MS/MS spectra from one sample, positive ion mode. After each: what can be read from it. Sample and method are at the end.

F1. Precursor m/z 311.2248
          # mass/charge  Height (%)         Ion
          1     91.0552           9     C7H7+
          2     93.0724          10
          3    105.0349          35    C7H5O+
          4    109.1034           8
          5    119.0873          10    C9H11+
          6    121.1019           9    C9H13+
          7    123.0809           9   C8H11O+
          8    149.0605         100   C9H9O2+
          9    151.1114          11  C10H15O+
         10    177.1286           8  C12H17O+
Annotation: Ion formula C18H31O4+; adduct and structure open. This scan alone may not settle the call. Confidence 0.95. Retention time: 5.0 min.

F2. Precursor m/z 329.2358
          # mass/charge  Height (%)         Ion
          1     97.1018           7    C7H13+
          2    105.0350          28    C7H5O+
          3    109.1020           8    C8H13+
          4    149.0612         100   C9H9O2+
          5    150.0648           6
          6    151.1107           6  C10H15O+
          7    155.1072           8  C9H15O2+
          8    157.1245           9  C9H17O2+
          9    211.1368           7
         10    293.2143          12 C18H29O3+ loss of 2 H2O
Annotation: A weak lead: FA 18:2;O3, C18H32O5, [M+H]+. Confidence 0.57. Retention time: 5.0 min.

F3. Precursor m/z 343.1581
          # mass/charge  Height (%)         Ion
          1    105.0351         100    C7H5O+
          2    106.0390           7
          3    107.0863           9    C8H11+
          4    121.1032           7    C9H13+
          5    149.0986           7
          6    163.0768          80 C10H11O2+
          7    164.0805          10
          8    211.1363           6
          9    259.1255           6
         10    293.2151           7
Annotation: [M+H]+ of C20H22O5; best candidate, uncertain: Di(propylene glycol) dibenzoate, CC(COCC(C)OC(=O)c1ccccc1)OC(=O)c1ccccc1. Class: Benzene and substituted derivatives. Confidence 0.58. Retention time: 5.0 min.
Chance of each structure for C20H22O5 [M+H]+: Di(propylene glycol) dibenzoate, CC(COCC(C)OC(=O)c1ccccc1)OC(=O)c1ccccc1 (0.58) | 2-(2-benzoyloxypropoxy)propyl benzoate, CC(COC(=O)c1ccccc1)OCC(C)OC(=O)c1ccccc1 (0.11) | 3-(3-benzoyloxypropoxy)propyl benzoate, O=C(OCCCOCCCOC(=O)c1ccccc1)c1ccccc1 (0.10) | 2-(1-benzoyloxypropan-2-yloxy)propyl benzoate, CC(COC(=O)c1ccccc1)OC(C)COC(=O)c1ccccc1 (0.09) | not listed (0.12)

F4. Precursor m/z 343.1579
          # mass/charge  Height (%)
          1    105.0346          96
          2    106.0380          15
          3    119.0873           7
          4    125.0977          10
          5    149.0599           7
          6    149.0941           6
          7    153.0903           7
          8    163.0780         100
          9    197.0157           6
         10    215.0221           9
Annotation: [M+H]+ of C20H22O5; best candidate, uncertain: Di(propylene glycol) dibenzoate, CC(COCC(C)OC(=O)c1ccccc1)OC(=O)c1ccccc1. Some main peaks are unassigned, so the spectrum may be mixed. Retention time: 5.0 min.

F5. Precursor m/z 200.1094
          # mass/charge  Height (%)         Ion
          1     80.0515           3
          2    106.0655          15 C7H8N+ loss of C6H6O
          3    107.0735           9
          4    108.0458          17 C6H6NO+ loss of C7H8
          5    109.0539         100
          6    110.0572           5
          7    155.0849           3
          8    167.0726           4
          9    185.0846          11
         10    200.1097          38 precursor
Annotation: Tentatively 3-(4-methylanilino)phenol, Cc1ccc(Nc2cccc(O)c2)cc1 or a related isomer (C13H13NO, [M+H]+). Class: Benzene and substituted derivatives. Confidence 0.51. Retention time: 5.1 min.

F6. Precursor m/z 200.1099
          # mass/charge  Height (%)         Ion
          1    106.0666          18 C7H8N+ loss of C6H6O
          2    107.0754          14
          3    108.0454          16 C6H6NO+ loss of C7H8
          4    109.0540         100
          5    154.0659          20 C11H8N+ loss of C2H6O
          6    155.0751          15
          7    168.0823          10 C12H10N+ loss of CH4O
          8    185.0843           7
          9    198.0940          17
         10    200.1084          32 precursor
Annotation: Likely formula C13H13NO ([M+H]+, ion C13H14NO+). Class: Benzene and substituted derivatives. Confidence 0.99. Retention time: 5.1 min.
Chance of each structure for C13H13NO [M+H]+: 4-(2-methylanilino)phenol, Cc1ccccc1Nc1ccc(O)cc1 (0.21) | not listed (0.79)

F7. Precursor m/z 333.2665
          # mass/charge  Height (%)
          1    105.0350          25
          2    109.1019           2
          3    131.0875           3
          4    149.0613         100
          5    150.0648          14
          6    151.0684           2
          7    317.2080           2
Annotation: Ion formula C18H37O5+; adduct and structure open. This scan alone may not settle the call. Some main peaks are unassigned, so the spectrum may be mixed. Retention time: 5.4 min.

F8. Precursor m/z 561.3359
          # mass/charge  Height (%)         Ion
          1    125.0975          62   C8H13O+
          2    157.0868          49  C8H13O3+
          3    171.1043          48
          4    189.1145         100  C9H17O4+
          5    213.1156          59
          6    227.1304          85 C12H19O4+
          7    355.2150          49 C19H31O6+
          8    373.2247          70 C19H33O7+
          9    401.2214          60 C20H33O8+
         10    559.3262          59
Annotation: Tentative composition C28H49O11+. Retention time: 5.5 min.

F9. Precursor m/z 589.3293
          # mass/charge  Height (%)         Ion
          1    125.0971          24   C8H13O+
          2    171.1037          28  C9H15O3+
          3    189.1147          37  C9H17O4+
          4    213.1140          34 C11H17O4+
          5    227.1308         100 C12H19O4+
          6    245.1410          17 C12H21O5+
          7    383.2117          35 C20H31O7+
          8    397.2242          18 C21H33O7+
          9    401.2211          47 C20H33O8+
         10    415.2393          28
Annotation: Tentative composition C29H49O12+. This ion alone may not settle the call. Confidence 0.66. Retention time: 5.6 min.

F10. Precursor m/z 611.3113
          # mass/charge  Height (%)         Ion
          1    189.1132           2  C9H17O4+
          2    197.0832           3 C10H13O4+
          3    211.0957           4
          4    227.1285           3
          5    423.2052          22 C22H31O8+
          6    424.2081           4
          7    437.2177           8
          8    438.2268           2
          9    609.3268           6
         10    611.3105         100 precursor
Annotation: Tentative composition C29H48NaO12+. Retention time: 5.6 min.

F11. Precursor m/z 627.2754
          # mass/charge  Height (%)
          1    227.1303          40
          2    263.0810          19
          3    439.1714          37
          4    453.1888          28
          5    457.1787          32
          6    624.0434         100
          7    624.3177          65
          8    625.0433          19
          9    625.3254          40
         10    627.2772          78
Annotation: Tentative composition C29H48KO12+. This ion alone may not settle the call. Some main peaks are unassigned, so the spectrum may be mixed. Retention time: 5.6 min.

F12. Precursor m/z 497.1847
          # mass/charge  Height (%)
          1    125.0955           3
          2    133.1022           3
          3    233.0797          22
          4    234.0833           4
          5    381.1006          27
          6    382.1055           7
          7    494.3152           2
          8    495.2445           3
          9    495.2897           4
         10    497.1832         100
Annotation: Tentative composition C25H30NaO9+. This scan alone may not settle the call. Retention time: 5.7 min.

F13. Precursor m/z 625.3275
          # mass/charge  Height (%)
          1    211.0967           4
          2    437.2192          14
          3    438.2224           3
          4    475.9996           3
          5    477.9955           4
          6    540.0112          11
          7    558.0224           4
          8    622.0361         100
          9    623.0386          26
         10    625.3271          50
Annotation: Tentative composition C30H50NaO12+. This scan alone may not settle the call. Some main peaks are unassigned, so the spectrum may be mixed. Retention time: 5.8 min.

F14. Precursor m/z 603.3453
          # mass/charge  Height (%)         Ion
          1    125.0980          36   C8H13O+
          2    153.0926          18  C9H13O2+
          3    171.1048          26
          4    189.1143          49  C9H17O4+
          5    227.1304         100 C12H19O4+
          6    397.2274          60 C21H33O7+
          7    415.2384          65
          8    416.2415          15
          9    567.3246          15
         10    585.3331          18 C30H49O11+ loss of H2O
Annotation: Tentative composition C30H51O12+. Retention time: 5.8 min.

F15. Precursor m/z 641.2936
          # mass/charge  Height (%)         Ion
          1    227.1312          52
          2    228.1325          11
          3    263.0840          23
          4    415.1704          16 C18H32KO8+
          5    453.1856          81 C21H34KO8+
          6    454.1928          24
          7    471.1968          43 C21H36KO9+
          8    472.1993          13
          9    639.3441          32
         10    641.2922         100 precursor
Annotation: Tentative composition C30H50KO12+. Retention time: 5.8 min.

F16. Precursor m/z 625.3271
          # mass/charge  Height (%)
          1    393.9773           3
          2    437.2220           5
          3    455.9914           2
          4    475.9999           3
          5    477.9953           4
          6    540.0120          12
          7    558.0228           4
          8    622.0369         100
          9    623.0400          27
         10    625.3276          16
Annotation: Tentative composition C30H50NaO12+. This scan alone may not settle the call. Some main peaks are unassigned, so the spectrum may be mixed. Retention time: 5.9 min.

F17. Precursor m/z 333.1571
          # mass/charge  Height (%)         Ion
          1    105.0355          34    C7H5O+
          2    106.0391           3
          3    149.0617         100   C9H9O2+
          4    150.0649          11
          5    179.0041           4
          6    197.0146           7
          7    215.0254          12
Annotation: Tentative composition C16H21N4O4+. This spectrum alone may not be enough to confirm it. Confidence 0.57. Retention time: 6.0 min.
Chance of each structure for C16H20N4O4 [M+H]+: Glutaminyl-tryptophan, NC(=O)CCC(N)C(=O)NC(Cc1c[nH]c2ccccc12)C(=O)O (0.33) | not listed (0.67)

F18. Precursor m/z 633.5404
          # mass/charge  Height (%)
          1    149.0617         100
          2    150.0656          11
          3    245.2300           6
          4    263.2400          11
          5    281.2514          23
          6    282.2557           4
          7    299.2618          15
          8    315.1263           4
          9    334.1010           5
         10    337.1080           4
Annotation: Candidate ion formulas, none certain: C35H73N2O7+ 0.10. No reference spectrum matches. Retention time: 6.1 min.

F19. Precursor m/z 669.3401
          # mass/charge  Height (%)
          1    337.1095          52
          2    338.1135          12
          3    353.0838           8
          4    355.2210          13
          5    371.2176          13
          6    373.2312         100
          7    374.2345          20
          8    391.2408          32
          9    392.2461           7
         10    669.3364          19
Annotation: Candidate ion formulas, none certain: C34H54O11P+ 0.10. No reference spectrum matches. Retention time: 6.1 min.

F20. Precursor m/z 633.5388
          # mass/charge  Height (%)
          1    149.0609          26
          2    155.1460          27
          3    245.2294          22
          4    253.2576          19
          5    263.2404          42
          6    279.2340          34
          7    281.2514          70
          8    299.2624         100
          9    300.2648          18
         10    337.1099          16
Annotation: Ion formula C36H73O8+; adduct and structure open. Some main peaks are unassigned, so the spectrum may be mixed. Retention time: 6.2 min.

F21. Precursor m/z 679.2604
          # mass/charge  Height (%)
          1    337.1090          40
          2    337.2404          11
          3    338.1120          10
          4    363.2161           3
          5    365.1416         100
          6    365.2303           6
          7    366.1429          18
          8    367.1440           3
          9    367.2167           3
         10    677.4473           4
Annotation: Tentative composition C38H40NaO10+. This ion alone may not settle the call. Confidence 0.58. Retention time: 6.2 min.

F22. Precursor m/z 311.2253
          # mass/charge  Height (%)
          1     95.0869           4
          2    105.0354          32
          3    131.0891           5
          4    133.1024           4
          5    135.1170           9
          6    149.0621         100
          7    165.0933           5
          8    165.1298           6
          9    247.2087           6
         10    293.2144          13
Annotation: Ion formula C18H31O4+; adduct and structure open. This scan alone may not settle the call. Some main peaks are unassigned, so the spectrum may be mixed. Retention time: 6.3 min.

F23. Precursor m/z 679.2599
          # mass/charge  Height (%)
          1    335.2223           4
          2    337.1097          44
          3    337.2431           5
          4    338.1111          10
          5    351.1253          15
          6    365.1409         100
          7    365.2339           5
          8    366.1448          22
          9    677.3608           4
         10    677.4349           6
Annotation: Tentative composition C38H40NaO10+. This ion alone may not settle the call. Confidence 0.66. Retention time: 6.3 min.

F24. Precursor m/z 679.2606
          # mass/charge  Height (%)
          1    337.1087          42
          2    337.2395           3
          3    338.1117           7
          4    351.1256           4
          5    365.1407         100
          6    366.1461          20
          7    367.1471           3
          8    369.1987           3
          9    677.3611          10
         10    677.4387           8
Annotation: Likely formula C19H20O5 ([2M+Na]+, ion C38H40NaO10+). This ion alone may not settle the call. Confidence 0.75. Retention time: 6.4 min.

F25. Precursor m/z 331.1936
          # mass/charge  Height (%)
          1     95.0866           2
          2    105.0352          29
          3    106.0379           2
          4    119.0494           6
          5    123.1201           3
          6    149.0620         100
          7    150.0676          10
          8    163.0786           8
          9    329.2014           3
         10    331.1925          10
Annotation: Candidate ion formulas, none certain: C17H31O4S+ 0.24. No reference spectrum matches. Retention time: 6.4 min.

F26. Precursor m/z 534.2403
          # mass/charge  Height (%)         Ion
          1    105.0351          10    C7H5O+
          2    113.0614           6   C6H9O2+
          3    125.0950           8   C8H13O+
          4    149.0603         100   C9H9O2+
          5    150.0666          14
          6    189.1155           9
          7    193.0882          12 C11H13O3+
          8    227.1311          10
          9    531.3727          76
         10    532.3775          24
Annotation: Likely formula C27H32O10 ([M+NH4]+, ion C27H36NO10+). Class: Benzene and substituted derivatives. This scan alone may not settle the call. Confidence 0.80. Retention time: 6.5 min.
Chance of each structure for C27H32O10 [M+NH4]+: O=C(CCCC(=O)OCCOCCOC(=O)c1ccccc1)OCCOCCOC(=O)c1ccccc1 (in silico) (0.12) | not listed (0.88)

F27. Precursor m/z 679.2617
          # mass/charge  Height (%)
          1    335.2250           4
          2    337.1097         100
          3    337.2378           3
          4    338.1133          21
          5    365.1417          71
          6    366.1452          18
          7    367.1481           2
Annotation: Candidate ion formulas, none certain: C33H43O15+ 0.38. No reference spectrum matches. Retention time: 6.5 min.

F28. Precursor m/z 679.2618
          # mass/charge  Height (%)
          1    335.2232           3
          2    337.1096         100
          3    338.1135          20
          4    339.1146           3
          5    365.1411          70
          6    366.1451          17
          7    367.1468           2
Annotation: Candidate ion formulas, none certain: C33H43O15+ 0.46. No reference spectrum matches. Retention time: 6.6 min.

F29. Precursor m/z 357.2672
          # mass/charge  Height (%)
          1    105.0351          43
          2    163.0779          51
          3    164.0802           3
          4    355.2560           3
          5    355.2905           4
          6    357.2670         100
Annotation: Candidate ion formulas, none certain: C18H37N4OS+ 0.15. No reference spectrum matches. Retention time: 6.6 min.

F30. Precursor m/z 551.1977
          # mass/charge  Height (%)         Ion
          1    105.0354           9    C7H5O+
          2    149.0618         100   C9H9O2+
          3    150.0656          10
          4    151.0694           2
          5    163.0772           3
          6    193.0885           5 C11H13O3+
          7    333.1004           9 C17H17O7+
          8    548.3756          10
          9    549.3423           4
         10    549.3828           4
Annotation: Likely formula C30H30O10 ([M+H]+, ion C30H31O10+). Class: Benzene and substituted derivatives. This scan alone may not settle the call. Confidence 0.86. Retention time: 6.7 min.
Chance of each structure for C30H30O10 [M+H]+: O=C(OCCOCCOC(=O)c1ccccc1C(=O)OCCOCCOC(=O)c1ccccc1)c1ccccc1 (in silico) (0.18) | not listed (0.82)

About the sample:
Organism or sample type: Homo sapiens
Instrument: maXis
Preparation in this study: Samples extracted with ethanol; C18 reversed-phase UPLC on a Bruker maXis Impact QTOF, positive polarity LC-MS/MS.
Clinical group: healthy late preterm infant
Material: skin swab
Method: C18 RP-UPLC maXis Impact positive mode
MassIVE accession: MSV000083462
